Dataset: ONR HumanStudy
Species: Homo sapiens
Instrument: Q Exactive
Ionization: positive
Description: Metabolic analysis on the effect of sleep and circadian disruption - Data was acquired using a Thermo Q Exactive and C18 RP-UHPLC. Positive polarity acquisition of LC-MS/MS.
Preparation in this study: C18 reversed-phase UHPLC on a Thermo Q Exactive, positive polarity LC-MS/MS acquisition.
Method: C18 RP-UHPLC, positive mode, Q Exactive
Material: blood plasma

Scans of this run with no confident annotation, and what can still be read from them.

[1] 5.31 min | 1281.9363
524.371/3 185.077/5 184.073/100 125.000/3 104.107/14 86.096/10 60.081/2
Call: Fragments with one fitting formula: 104.107 C5H14NO+, 86.096 C5H12N+. No formula scored well. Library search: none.

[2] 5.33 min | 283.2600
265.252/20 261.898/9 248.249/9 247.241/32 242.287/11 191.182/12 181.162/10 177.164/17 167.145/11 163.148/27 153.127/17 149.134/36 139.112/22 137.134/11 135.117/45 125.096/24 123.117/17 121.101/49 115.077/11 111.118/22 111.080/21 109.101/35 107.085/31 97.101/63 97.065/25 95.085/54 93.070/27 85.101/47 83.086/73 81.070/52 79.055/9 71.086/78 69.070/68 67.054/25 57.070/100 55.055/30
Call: Fragments with one fitting formula: 83.086 C6H11+, 71.086 C5H11+, 57.070 C4H9+. No formula scored well. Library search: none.

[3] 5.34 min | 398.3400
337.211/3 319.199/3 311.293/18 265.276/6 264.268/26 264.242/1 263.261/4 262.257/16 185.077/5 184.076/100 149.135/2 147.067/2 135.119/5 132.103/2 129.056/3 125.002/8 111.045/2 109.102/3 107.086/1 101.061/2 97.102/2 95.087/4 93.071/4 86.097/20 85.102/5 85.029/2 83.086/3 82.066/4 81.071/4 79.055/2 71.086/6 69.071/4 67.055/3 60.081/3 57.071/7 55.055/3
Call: Fragments with one fitting formula: 86.097 C5H12N+, 71.086 C5H11+, 57.071 C4H9+. Ranked ion formulas (unconfirmed): C27H44NO+ 0.30. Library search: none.

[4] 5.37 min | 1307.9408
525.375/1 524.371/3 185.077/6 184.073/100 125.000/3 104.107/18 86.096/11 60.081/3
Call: Fragments with one fitting formula: 104.107 C5H14NO+, 86.096 C5H12N+. No formula scored well. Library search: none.

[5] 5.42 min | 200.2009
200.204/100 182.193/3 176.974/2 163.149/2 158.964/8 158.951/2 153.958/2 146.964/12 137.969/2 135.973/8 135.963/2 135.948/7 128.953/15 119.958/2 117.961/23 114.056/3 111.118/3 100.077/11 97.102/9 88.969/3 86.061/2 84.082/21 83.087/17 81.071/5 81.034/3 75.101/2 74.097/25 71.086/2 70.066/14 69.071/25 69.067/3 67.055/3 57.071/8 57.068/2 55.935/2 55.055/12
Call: Fragments with one fitting formula: 86.061 C4H8NO+, 71.086 C5H11+, 70.066 C4H8N+. No formula scored well. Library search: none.

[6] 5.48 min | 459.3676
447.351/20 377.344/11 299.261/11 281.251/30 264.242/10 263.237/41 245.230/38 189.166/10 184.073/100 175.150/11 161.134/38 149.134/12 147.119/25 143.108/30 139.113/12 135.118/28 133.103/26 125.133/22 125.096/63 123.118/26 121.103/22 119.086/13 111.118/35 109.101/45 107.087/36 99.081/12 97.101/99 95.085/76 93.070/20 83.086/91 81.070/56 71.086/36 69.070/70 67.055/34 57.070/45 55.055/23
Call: Fragments with one fitting formula: 97.101 C7H13+, 95.085 C7H11+, 83.086 C6H11+. No formula scored well. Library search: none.

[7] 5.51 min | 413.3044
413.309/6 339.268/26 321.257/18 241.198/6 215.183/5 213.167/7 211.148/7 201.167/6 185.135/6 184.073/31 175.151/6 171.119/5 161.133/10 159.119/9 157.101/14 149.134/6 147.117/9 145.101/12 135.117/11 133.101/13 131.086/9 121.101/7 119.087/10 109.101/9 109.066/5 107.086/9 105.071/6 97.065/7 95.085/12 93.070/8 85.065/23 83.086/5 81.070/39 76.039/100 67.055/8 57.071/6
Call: Fragments with one fitting formula: 157.101 C12H13+, 81.070 C6H9+, 76.039 C2H6NO2+. No formula scored well. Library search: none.

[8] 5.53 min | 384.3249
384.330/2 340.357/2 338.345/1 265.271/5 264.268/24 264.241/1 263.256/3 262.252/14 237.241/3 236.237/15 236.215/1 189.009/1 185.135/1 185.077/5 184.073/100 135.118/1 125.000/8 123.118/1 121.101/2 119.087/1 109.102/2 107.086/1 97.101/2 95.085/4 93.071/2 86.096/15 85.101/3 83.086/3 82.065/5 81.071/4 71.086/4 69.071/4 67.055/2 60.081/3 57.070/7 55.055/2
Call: Fragments with one fitting formula: 86.096 C5H12N+, 82.065 C5H8N+, 57.070 C4H9+. No formula scored well. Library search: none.

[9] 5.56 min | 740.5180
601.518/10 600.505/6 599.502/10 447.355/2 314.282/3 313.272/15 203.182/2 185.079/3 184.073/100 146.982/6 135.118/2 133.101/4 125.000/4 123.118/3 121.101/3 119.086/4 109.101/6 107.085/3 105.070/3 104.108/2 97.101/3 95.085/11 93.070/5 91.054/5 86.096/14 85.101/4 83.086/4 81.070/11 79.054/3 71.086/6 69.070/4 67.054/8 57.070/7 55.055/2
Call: Ion formula probably C41H75NO8P+. A better scan would help confirm this.

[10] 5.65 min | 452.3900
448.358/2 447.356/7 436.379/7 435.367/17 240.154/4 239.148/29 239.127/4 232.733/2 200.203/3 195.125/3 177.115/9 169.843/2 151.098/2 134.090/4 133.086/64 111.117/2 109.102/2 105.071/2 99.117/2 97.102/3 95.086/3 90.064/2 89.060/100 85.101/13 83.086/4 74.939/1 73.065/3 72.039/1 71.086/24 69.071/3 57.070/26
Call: Fragments with one fitting formula: 89.060 C4H9O2+, 71.086 C5H11+, 57.070 C4H9+. No formula scored well. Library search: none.

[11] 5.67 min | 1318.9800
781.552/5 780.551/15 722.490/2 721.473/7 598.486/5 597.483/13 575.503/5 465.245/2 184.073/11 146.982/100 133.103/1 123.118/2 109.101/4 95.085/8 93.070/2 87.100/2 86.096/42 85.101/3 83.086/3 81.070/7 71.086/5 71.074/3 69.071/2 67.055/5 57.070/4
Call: Fragments with one fitting formula: 95.085 C7H11+, 86.096 C5H12N+, 81.070 C6H9+. No formula scored well. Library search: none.

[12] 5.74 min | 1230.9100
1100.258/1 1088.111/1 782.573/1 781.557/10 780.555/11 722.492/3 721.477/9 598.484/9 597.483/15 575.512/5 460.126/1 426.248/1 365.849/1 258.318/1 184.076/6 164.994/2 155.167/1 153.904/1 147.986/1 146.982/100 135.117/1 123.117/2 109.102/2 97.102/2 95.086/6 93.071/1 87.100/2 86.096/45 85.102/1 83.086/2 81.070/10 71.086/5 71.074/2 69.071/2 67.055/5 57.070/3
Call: Fragments with one fitting formula: 95.086 C7H11+, 86.096 C5H12N+, 81.070 C6H9+. No formula scored well. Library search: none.

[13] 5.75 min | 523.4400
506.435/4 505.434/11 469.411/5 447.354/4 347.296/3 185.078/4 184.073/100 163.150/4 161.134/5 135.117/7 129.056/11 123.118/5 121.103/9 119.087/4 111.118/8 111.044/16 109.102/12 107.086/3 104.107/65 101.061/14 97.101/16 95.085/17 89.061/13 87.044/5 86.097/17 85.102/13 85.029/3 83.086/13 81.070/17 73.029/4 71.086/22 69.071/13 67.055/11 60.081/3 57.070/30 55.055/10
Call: Fragments with one fitting formula: 104.107 C5H14NO+, 71.086 C5H11+, 57.070 C4H9+. No formula scored well. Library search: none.

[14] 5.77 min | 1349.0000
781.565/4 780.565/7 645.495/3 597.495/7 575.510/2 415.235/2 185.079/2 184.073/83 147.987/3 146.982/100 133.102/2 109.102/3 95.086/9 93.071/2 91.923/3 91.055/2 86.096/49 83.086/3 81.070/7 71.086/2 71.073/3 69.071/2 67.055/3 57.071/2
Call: Fragments with one fitting formula: 95.086 C7H11+, 86.096 C5H12N+, 81.070 C6H9+. No formula scored well. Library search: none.

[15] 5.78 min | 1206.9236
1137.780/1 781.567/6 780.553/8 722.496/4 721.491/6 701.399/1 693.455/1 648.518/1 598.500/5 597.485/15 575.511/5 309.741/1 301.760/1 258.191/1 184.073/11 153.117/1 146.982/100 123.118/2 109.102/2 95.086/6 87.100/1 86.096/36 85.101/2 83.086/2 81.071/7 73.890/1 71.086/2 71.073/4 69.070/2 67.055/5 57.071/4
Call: Fragments with one fitting formula: 95.086 C7H11+, 86.096 C5H12N+, 81.071 C6H9+. No formula scored well. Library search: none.

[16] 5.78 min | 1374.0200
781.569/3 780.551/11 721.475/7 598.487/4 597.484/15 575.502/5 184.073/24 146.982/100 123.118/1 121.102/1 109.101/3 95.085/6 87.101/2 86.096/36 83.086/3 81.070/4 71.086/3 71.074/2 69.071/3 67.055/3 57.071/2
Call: Fragments with one fitting formula: 95.085 C7H11+, 86.096 C5H12N+. No formula scored well. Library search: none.
